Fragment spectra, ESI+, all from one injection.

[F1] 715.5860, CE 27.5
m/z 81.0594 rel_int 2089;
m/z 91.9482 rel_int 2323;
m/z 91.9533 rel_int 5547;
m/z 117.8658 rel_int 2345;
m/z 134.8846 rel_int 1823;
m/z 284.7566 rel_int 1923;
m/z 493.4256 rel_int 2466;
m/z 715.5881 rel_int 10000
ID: Best ion formula, uncertain: C43H80NaO6+. This scan alone may not settle the call. Some main peaks are unassigned, so the spectrum may be mixed. tR 1064 s.

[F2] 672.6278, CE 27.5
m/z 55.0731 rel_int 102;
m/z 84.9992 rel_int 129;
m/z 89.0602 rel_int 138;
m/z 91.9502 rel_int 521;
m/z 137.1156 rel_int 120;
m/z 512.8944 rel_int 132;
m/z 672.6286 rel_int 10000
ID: Best ion formula, uncertain: C42H83NNaO3+. This ion alone may not settle the call. tR 1064 s.

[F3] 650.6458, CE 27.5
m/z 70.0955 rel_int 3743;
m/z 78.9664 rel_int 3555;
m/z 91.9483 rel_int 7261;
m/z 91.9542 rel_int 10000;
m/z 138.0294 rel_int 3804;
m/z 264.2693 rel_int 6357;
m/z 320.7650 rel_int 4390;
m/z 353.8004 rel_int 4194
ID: Best ion formula, uncertain: C42H84NO3+. This scan alone may not settle the call. Some main peaks are unassigned, so the spectrum may be mixed. tR 1064 s.

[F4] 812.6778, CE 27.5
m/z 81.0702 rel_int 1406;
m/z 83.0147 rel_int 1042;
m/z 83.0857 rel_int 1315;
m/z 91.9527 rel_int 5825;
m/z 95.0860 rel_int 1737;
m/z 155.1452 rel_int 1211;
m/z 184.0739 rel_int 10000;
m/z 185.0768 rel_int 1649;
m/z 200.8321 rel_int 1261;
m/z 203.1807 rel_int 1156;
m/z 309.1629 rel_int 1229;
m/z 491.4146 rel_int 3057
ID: Fragments with one fitting formula: 95.0860 C7H11+, 83.0857 C6H11+, 81.0702 C6H9+. tR 1065 s.

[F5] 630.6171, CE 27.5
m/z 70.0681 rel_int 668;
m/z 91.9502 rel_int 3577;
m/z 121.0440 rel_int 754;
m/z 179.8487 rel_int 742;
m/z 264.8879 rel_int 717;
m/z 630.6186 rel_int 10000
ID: Ion formula C40H81NNaO2+; adduct and structure open. This ion alone may not settle the call. tR 1065 s.

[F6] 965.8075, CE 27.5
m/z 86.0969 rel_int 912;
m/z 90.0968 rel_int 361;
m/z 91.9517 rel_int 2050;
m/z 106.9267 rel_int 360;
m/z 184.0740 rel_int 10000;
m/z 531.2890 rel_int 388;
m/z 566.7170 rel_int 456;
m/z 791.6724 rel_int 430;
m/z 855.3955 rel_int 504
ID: A weak lead: SM 52:4;O3, C57H109N2O7P, [M+H]+. This scan alone may not settle the call. tR 1065 s.
Peaks:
- 86.0969 C5H12N+
- 184.0740 C5H15NO4P+

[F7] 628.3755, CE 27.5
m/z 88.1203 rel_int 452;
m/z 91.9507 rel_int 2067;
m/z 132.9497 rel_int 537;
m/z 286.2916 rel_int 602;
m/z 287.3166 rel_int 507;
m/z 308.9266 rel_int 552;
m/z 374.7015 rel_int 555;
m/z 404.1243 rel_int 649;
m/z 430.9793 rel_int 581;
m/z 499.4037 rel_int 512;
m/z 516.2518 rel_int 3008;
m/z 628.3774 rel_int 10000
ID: [M+H]+ of C38H49N3O5; best candidate, uncertain: Bemotrizinol, CCCCC(CC)COc1ccc(-c2nc(-c3ccc(OC)cc3)nc(-c3ccc(OCC(CC)CCCC)cc3O)n2)c(O)c1. tR 1067 s.

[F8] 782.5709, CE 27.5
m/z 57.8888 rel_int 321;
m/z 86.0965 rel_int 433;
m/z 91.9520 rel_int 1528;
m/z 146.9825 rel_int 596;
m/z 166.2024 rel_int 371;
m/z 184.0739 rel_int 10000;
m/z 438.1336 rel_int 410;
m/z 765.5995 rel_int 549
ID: Likely the lipid PC 36:4 (C44H80NO8P, [M+H]+). tR 1067 s.
Peaks:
- 86.0965 C5H12N+
- 184.0739 C5H15NO4P+

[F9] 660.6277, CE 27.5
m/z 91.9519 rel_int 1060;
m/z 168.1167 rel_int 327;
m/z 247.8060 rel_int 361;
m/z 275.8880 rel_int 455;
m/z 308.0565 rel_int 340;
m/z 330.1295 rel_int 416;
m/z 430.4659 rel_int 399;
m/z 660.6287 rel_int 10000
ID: Ion formula C41H83NNaO3+; adduct and structure open. This ion alone may not settle the call. tR 1067 s.

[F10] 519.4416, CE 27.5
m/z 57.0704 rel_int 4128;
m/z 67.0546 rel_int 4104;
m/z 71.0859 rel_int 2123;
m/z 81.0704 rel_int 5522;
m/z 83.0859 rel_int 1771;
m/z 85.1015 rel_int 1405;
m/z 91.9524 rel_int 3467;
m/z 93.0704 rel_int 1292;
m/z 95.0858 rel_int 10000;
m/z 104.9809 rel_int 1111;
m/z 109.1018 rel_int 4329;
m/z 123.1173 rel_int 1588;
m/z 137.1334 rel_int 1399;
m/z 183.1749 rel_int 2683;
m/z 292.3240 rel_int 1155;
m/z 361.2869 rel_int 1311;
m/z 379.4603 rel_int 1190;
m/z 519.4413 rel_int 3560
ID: Best ion formula, uncertain: C33H59O4+. tR 1067 s.
Peaks:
- 57.0704 C4H9+
- 67.0546 C5H7+
- 71.0859 C5H11+
- 81.0704 C6H9+
- 83.0859 C6H11+
- 85.1015 C6H13+
- 93.0704 C7H9+
- 95.0858 C7H11+
- 109.1018 C8H13+
- 123.1173 C9H15+
- 137.1334 C10H17+
- 183.1749 C12H23O+
- 519.4413 C33H59O4+ (precursor)

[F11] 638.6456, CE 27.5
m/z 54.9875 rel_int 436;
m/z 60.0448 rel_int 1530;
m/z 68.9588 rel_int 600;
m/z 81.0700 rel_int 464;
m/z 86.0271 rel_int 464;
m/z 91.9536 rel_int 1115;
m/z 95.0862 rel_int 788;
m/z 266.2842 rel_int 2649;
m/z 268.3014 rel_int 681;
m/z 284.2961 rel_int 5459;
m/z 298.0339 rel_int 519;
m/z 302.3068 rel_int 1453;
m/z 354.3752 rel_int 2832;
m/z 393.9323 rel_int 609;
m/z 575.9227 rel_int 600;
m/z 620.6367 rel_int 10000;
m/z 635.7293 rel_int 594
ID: Likely the lipid Cer 41:0;O2 (C41H83NO3, [M+H]+). tR 1067 s.
Peaks:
- 60.0448 C2H6NO+
- 81.0700 C6H9+
- 95.0862 C7H11+
- 266.2842 C18H36N+
- 268.3014 C18H38N+
- 284.2961 C18H38NO+
- 302.3068 C18H40NO2+
- 354.3752 C23H48NO+
- 620.6367 C41H82NO2+

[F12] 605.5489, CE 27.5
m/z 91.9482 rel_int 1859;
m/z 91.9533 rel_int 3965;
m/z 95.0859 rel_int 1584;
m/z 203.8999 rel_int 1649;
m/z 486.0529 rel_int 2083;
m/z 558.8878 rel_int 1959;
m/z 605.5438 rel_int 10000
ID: Reads as inorganic or metal-containing ion. tR 1067 s.

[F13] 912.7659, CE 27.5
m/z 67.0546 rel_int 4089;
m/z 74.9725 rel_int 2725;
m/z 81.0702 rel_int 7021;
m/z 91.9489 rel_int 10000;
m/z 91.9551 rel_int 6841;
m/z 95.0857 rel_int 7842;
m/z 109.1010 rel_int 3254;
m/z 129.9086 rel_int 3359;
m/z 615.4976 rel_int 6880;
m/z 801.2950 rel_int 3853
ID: Ion formula C57H102NO7+; adduct and structure open. This scan alone may not settle the call. tR 1075 s.
Peaks:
- 67.0546 C5H7+
- 81.0702 C6H9+
- 95.0857 C7H11+
- 109.1010 C8H13+
- 615.4976 C39H67O5+

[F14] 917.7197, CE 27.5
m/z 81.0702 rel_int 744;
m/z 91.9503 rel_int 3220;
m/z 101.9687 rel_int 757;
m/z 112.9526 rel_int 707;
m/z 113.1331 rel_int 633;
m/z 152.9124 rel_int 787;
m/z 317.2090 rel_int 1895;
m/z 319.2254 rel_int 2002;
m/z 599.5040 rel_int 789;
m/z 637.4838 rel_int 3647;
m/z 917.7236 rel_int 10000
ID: Ion C57H98NaO7+, likely [M+Na]+ of C57H98O7; structure open. tR 1076 s.
Peaks:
- 81.0702 C6H9+
- 113.1331 C8H17+
- 317.2090 C18H30NaO3+
- 917.7236 C57H98NaO7+ (precursor)

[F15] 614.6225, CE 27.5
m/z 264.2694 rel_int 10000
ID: Ion C42H80NO+, likely [M+H-2H2O]+ of C42H83NO3; structure open. tR 1078 s.
Peaks:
- 264.2694 C18H34N+

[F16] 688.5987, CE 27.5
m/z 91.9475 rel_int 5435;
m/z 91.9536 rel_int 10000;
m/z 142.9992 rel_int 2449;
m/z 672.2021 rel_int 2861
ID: Reads as inorganic or metal-containing ion. tR 1078 s.

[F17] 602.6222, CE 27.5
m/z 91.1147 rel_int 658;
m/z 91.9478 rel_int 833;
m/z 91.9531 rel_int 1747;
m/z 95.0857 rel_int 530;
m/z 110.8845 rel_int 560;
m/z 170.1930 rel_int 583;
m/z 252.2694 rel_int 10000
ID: Best ion formula, uncertain: C41H80NO+. This ion alone may not settle the call. tR 1079 s.
Peaks:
- 95.0857 C7H11+
- 252.2694 C17H34N+

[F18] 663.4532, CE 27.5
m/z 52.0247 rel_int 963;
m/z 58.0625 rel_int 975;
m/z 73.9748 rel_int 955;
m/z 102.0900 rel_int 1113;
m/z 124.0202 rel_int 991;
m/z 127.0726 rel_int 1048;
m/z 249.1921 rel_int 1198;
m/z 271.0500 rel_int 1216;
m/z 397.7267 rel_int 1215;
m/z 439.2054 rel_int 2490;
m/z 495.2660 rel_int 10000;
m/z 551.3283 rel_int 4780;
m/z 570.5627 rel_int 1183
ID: [M+H]+ of C42H63O4P; best candidate, uncertain: Tris(2,4-di-tert-butylphenyl)phosphate, CC(C)(C)c1ccc(OP(=O)(Oc2ccc(C(C)(C)C)cc2C(C)(C)C)Oc2ccc(C(C)(C)C)cc2C(C)(C)C)c(C(C)(C)C)c1. This scan alone may not settle the call. tR 1079 s.
Candidates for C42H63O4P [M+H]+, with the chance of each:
- Tris(2,4-di-tert-butylphenyl)phosphate, CC(C)(C)c1ccc(OP(=O)(Oc2ccc(C(C)(C)C)cc2C(C)(C)C)Oc2ccc(C(C)(C)C)cc2C(C)(C)C)c(C(C)(C)C)c1 (0.64)
- tris(3,5-ditert-butylphenyl) phosphate, CC(C)(C)c1cc(OP(=O)(Oc2cc(C(C)(C)C)cc(C(C)(C)C)c2)Oc2cc(C(C)(C)C)cc(C(C)(C)C)c2)cc(C(C)(C)C)c1 (0.06)
- something else (0.30)
Peaks:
- 439.2054 C26H32O4P+
- 495.2660 C30H40O4P+
- 551.3283 C34H48O4P+

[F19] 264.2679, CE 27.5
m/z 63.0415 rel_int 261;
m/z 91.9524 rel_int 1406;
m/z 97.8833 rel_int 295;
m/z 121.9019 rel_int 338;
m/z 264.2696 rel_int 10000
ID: Best ion formula, uncertain: C18H34N+. May be an in-source fragment. tR 1079 s.

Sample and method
Organism or sample type: Mus musculus
Instrument: Thermo Q Exactive Orbitrap
Treatment: vehicle
Medium: high-fat diet
Material: blood plasma
Sample: chromatography: Reversed phase; Thermo Acclaim C30 (150 x 2.1mm,3um); sample source: Plasma; diet: HFD
Dataset: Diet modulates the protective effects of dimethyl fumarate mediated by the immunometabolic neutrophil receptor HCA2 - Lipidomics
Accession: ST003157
